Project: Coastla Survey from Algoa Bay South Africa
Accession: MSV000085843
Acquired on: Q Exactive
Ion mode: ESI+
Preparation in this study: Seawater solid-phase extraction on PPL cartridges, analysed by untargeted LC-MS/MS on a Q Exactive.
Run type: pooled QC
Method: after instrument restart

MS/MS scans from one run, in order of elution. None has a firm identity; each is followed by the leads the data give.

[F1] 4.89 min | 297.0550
297.0553 (100) (precursor),
158.9762 (36) (C7H5Cl2+ loss of C7H10N2O),
200.9863 (17),
255.0083 (17) (C11H9Cl2N2O+ loss of C3H6),
176.0387 (15) (C11H9Cl+•),
232.9283 (9),
172.9916 (7) (C8H7Cl2+ loss of C6H8N2O),
109.0762 (7) (C6H9N2+ loss of C8H6Cl2O),
250.9385 (4),
184.9916 (3) (C9H7Cl2+ loss of C5H8N2O),
214.9171 (3),
149.0961 (3) (C10H13O+ loss of C4H2Cl2N2),
123.0805 (3) (C8H11O+ loss of C6H4Cl2N2),
211.0075 (2) (C11H9Cl2+ loss of C3H6N2O),
139.0745 (2),
95.0855 (2) (C7H11+),
176.0711 (2),
191.1056 (2),
93.0701 (2) (C7H9+),
126.9951 (2) (C6H4ClO+ loss of C8H11ClN2),
201.0711 (2),
111.0805 (1)
Assignment: Tentatively imazalil, C=CCOC(Cn1ccnc1)c1ccc(Cl)cc1Cl (C14H14Cl2N2O, [M+H]+). Estimated probability 0.59.
Ranked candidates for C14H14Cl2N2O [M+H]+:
imazalil, C=CCOC(Cn1ccnc1)c1ccc(Cl)cc1Cl: 0.59
none of these: 0.41

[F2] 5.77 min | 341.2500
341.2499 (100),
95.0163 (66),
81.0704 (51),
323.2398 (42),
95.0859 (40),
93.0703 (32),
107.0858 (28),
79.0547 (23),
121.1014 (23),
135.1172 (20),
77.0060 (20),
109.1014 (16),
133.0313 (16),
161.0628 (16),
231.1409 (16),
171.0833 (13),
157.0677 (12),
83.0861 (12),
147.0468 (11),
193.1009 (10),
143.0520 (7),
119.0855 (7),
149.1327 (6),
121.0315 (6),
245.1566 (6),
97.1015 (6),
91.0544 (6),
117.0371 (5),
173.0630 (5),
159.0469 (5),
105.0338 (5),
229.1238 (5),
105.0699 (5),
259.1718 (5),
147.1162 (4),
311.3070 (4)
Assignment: Losses from the precursor: H2O to 323.2398. Low-mass fragments fit 149.1327 C11H17+, 135.1172 C10H15+, 121.1014 C9H13+, 119.0855 C9H11+, 109.1014 C8H13+, 107.0858 C8H11+, 105.0699 C8H9+, 97.1015 C7H13+, 95.0859 C7H11+, 93.0703 C7H9+, 91.0544 C7H7+, 83.0861 C6H11+, 81.0704 C6H9+, 79.0547 C6H7+. Ranked ion formulas (unconfirmed): C20H37O2S+ 0.09. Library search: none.

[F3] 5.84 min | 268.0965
268.0965 (100) (precursor),
212.1068 (18) (C14H14NO+ loss of C2O2),
98.9845 (13),
184.1119 (7) (C13H14N+ loss of C3O3),
240.1015 (1) (C15H14NO2+ loss of CO)
Assignment: The ion is C16H14NO3+. Likely class: Coumarins and derivatives. Estimated probability 0.90.
Ranked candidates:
Coumarin 343, O=C(O)c1cc2cc3c4c(c2oc1=O)CCCN4CCC3 as [M+H-H2O]+: 0.30
CCN1C(=Cc2c(O)c(=O)c2=O)C=Cc2ccccc21 as [M+H]+: 0.04
none of these: 0.66

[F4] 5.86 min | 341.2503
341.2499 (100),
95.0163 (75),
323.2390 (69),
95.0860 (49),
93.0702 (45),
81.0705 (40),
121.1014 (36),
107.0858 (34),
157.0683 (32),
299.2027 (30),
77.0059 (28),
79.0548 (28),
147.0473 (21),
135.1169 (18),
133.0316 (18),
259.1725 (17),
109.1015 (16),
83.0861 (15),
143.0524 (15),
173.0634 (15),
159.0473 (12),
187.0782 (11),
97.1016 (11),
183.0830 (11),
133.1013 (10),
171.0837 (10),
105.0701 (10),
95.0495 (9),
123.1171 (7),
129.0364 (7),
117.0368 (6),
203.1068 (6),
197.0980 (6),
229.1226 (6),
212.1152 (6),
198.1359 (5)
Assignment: Low-mass fragments fit 135.1169 C10H15+, 133.1013 C10H13+, 123.1171 C9H15+, 121.1014 C9H13+, 109.1015 C8H13+, 107.0858 C8H11+, 105.0701 C8H9+, 97.1016 C7H13+, 95.0860 C7H11+, 95.0495 C6H7O+, 93.0702 C7H9+, 83.0861 C6H11+, 81.0705 C6H9+, 79.0548 C6H7+. Formula: undetermined. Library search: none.

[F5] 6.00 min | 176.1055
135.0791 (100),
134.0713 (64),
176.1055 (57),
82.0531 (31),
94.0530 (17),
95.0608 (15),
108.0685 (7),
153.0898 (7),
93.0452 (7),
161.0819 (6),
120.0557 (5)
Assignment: Low-mass fragments fit 134.0713 C7H8N3+. Formula: undetermined. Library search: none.

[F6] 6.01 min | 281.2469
161.0596 (100),
99.0444 (62) (C5H7O2+ loss of C13H26),
95.0859 (52) (C7H11+ loss of C11H22O2),
81.0704 (29) (C6H9+),
109.1015 (27) (C8H13+ loss of C10H20O2),
239.2369 (25) (C16H31O+ loss of C2H2O),
281.2468 (21) (precursor),
83.0860 (18) (C6H11+ loss of C12H22O2),
85.1017 (15) (C6H13+ loss of C12H20O2),
121.1014 (15) (C9H13+ loss of C9H20O2),
93.0703 (14) (C7H9+ loss of C11H24O2),
147.1168 (13) (C11H15+ loss of C7H18O2),
119.0859 (13) (C9H11+ loss of C9H22O2),
263.2368 (12) (C18H31O+ loss of H2O),
107.0860 (11) (C8H11+ loss of C10H22O2),
183.1746 (11) (C12H23O+ loss of C6H10O),
97.0650 (11) (C6H9O+ loss of C12H24O),
133.1010 (10) (C10H13+ loss of C8H20O2),
149.0228 (10),
105.0706 (9) (C8H9+ loss of C10H24O2),
85.0288 (9) (C4H5O2+ loss of C14H28),
123.1167 (9) (C9H15+ loss of C9H18O2),
97.1017 (9) (C7H13+ loss of C11H20O2),
135.1170 (9) (C10H15+ loss of C8H18O2),
127.0752 (9) (C7H11O2+ loss of C11H22),
245.2271 (8) (C18H29+ loss of 2 H2O),
91.0548 (8) (C7H7+ loss of C11H26O2),
137.0961 (8) (C9H13O+ loss of C9H20O),
169.1588 (8) (C11H21O+ loss of C7H12O),
150.0271 (7),
223.2059 (7) (C15H27O+ loss of C3H6O),
85.0652 (7) (C5H9O+ loss of C13H24O),
83.0498 (7) (C5H7O+ loss of C13H26O),
175.0744 (6),
137.1330 (6) (C10H17+ loss of C8H16O2),
161.1325 (6)
Assignment: The ion is C18H33O2+. Estimated probability 0.95.

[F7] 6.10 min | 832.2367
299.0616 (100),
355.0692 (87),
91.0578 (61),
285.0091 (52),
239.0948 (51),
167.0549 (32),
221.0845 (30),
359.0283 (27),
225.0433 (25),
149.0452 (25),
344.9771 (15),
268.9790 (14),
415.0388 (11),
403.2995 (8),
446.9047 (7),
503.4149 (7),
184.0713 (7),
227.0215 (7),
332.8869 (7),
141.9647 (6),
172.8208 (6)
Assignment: Reads as siloxane background ion. Estimated probability 0.95.

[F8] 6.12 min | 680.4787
495.2654 (100) (C30H40O4P+ loss of C12H27N),
439.2032 (62) (C26H32O4P+),
607.3903 (53) (C38H56O4P+ loss of C4H11N),
551.3281 (51) (C34H48O4P+ loss of C8H19N),
383.1403 (38) (C22H24O4P+),
663.4551 (23) (C42H64O4P+ loss of NH3),
327.0775 (14) (C18H16O4P+)
Assignment: [M+NH4]+ of C42H63O4P, probably Tris(2,4-di-tert-butylphenyl)phosphate, CC(C)(C)c1ccc(OP(=O)(Oc2ccc(C(C)(C)C)cc2C(C)(C)C)Oc2ccc(C(C)(C)C)cc2C(C)(C)C)c(C(C)(C)C)c1. Likely class: Organic phosphoric acids and derivatives. Estimated probability 0.84.
Ranked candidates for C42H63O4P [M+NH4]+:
Tris(2,4-di-tert-butylphenyl)phosphate, CC(C)(C)c1ccc(OP(=O)(Oc2ccc(C(C)(C)C)cc2C(C)(C)C)Oc2ccc(C(C)(C)C)cc2C(C)(C)C)c(C(C)(C)C)c1: 0.84
none of these: 0.16

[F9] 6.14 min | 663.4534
495.2655 (100) (C30H40O4P+ loss of C12H24),
439.2030 (71) (C26H32O4P+),
383.1403 (54) (C22H24O4P+),
551.3283 (52) (C34H48O4P+ loss of C8H16),
327.0778 (39) (C18H16O4P+),
607.3909 (28) (C38H56O4P+ loss of C4H8),
663.4535 (5) (precursor)
Assignment: Likely Tris(2,4-di-tert-butylphenyl)phosphate, CC(C)(C)c1ccc(OP(=O)(Oc2ccc(C(C)(C)C)cc2C(C)(C)C)Oc2ccc(C(C)(C)C)cc2C(C)(C)C)c(C(C)(C)C)c1 or a close isomer (C42H63O4P, [M+H]+). Likely class: Organic phosphoric acids and derivatives. Estimated probability 0.79.
Ranked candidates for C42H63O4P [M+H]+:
Tris(2,4-di-tert-butylphenyl)phosphate, CC(C)(C)c1ccc(OP(=O)(Oc2ccc(C(C)(C)C)cc2C(C)(C)C)Oc2ccc(C(C)(C)C)cc2C(C)(C)C)c(C(C)(C)C)c1: 0.31
tris(3,5-ditert-butylphenyl) phosphate, CC(C)(C)c1cc(OP(=O)(Oc2cc(C(C)(C)C)cc(C(C)(C)C)c2)Oc2cc(C(C)(C)C)cc(C(C)(C)C)c2)cc(C(C)(C)C)c1: 0.05
tris[2-(2,4,4-trimethylpentan-2-yl)phenyl] phosphate, CC(C)(C)CC(C)(C)c1ccccc1OP(=O)(Oc1ccccc1C(C)(C)CC(C)(C)C)Oc1ccccc1C(C)(C)CC(C)(C)C: 0.05
none of these: 0.59

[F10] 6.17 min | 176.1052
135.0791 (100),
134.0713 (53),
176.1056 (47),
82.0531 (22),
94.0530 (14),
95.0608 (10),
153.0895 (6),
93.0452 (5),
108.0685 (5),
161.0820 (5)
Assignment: Low-mass fragments fit 134.0713 C7H8N3+. Formula: undetermined. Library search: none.

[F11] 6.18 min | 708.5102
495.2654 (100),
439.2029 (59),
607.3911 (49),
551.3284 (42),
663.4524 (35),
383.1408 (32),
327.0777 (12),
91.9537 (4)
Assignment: Losses from the precursor: C2H7N to 663.4524. Ranked ion formulas (unconfirmed): C46H66N3O3+ 0.17. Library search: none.

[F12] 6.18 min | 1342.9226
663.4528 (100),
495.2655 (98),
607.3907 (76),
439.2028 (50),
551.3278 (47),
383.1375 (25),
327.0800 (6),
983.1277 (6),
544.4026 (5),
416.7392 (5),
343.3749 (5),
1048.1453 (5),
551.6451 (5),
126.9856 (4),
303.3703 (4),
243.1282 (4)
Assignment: The ion is C84H130NO8P2+. This ion alone may not settle the call. Some main peaks are unassigned, so the spectrum may be mixed.

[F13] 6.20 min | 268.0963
268.0964 (100) (precursor),
212.1069 (18) (C14H14NO+ loss of C2O2),
184.1113 (6),
227.1030 (2),
240.1020 (2) (C15H14NO2+ loss of CO)
Assignment: The ion is C16H14NO3+. Likely class: Coumarins and derivatives. Estimated probability 0.99.
Ranked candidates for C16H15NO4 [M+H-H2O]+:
Coumarin 343, O=C(O)c1cc2cc3c4c(c2oc1=O)CCCN4CCC3: 0.30
none of these: 0.70

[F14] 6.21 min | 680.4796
495.2656 (100) (C30H40O4P+ loss of C12H27N),
439.2029 (60) (C26H32O4P+),
607.3907 (52) (C38H56O4P+ loss of C4H11N),
551.3281 (50) (C34H48O4P+ loss of C8H19N),
383.1404 (36) (C22H24O4P+),
663.4530 (27) (C42H64O4P+ loss of NH3),
327.0777 (16) (C18H16O4P+)
Assignment: [M+NH4]+ of C42H63O4P, probably Tris(2,4-di-tert-butylphenyl)phosphate, CC(C)(C)c1ccc(OP(=O)(Oc2ccc(C(C)(C)C)cc2C(C)(C)C)Oc2ccc(C(C)(C)C)cc2C(C)(C)C)c(C(C)(C)C)c1. Likely class: Organic phosphoric acids and derivatives. Estimated probability 0.84.
Ranked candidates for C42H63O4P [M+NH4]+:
Tris(2,4-di-tert-butylphenyl)phosphate, CC(C)(C)c1ccc(OP(=O)(Oc2ccc(C(C)(C)C)cc2C(C)(C)C)Oc2ccc(C(C)(C)C)cc2C(C)(C)C)c(C(C)(C)C)c1: 0.84
none of these: 0.16

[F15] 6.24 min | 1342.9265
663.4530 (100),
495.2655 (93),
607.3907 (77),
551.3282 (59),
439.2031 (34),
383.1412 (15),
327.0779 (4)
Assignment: The ion is C84H130NO8P2+. This ion alone may not settle the call. Some main peaks are unassigned, so the spectrum may be mixed.

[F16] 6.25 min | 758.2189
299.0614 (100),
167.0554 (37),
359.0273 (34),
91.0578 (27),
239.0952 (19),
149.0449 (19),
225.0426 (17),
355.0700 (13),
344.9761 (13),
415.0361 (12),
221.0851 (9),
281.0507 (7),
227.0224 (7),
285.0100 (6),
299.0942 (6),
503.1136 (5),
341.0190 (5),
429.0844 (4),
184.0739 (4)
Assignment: Reads as siloxane background ion. Estimated probability 0.95.
